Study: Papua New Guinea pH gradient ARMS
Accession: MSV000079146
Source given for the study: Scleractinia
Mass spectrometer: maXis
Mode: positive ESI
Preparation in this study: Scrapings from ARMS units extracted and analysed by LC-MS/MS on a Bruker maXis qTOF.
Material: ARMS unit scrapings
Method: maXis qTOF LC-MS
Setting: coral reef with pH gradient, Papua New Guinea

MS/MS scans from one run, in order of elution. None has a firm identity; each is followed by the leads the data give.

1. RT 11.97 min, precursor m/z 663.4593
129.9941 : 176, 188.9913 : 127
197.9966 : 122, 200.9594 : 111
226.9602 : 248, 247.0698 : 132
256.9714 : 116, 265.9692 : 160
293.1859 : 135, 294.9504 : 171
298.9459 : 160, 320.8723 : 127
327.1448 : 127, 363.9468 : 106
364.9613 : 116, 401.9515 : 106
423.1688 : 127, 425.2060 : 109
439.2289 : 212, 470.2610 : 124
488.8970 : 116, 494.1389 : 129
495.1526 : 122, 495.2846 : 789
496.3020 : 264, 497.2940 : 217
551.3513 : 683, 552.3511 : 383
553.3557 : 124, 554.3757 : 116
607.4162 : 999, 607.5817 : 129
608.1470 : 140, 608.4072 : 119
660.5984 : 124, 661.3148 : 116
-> Tentative composition C42H64O4P+. This scan alone may not settle the call. Some main peaks are unassigned, so the spectrum may be mixed.

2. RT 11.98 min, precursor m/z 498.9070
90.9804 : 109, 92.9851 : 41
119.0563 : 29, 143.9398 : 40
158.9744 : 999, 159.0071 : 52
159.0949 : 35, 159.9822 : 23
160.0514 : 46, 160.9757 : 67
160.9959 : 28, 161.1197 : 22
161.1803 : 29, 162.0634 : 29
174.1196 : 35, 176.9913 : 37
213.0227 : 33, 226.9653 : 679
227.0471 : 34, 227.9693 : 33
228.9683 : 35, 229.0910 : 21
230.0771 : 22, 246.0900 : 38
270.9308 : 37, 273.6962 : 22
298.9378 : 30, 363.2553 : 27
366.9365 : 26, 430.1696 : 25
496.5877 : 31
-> Reads as inorganic or metal-containing ion. This scan alone may not settle the call. Confidence 0.78.

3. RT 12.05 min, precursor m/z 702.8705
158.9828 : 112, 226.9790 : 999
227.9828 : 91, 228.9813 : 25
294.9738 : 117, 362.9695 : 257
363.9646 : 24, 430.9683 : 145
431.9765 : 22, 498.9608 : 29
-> Probably not a sample metabolite as such: salt cluster ion, C10H6O16F6Na9+. This scan alone may not settle the call. Confidence 0.73.
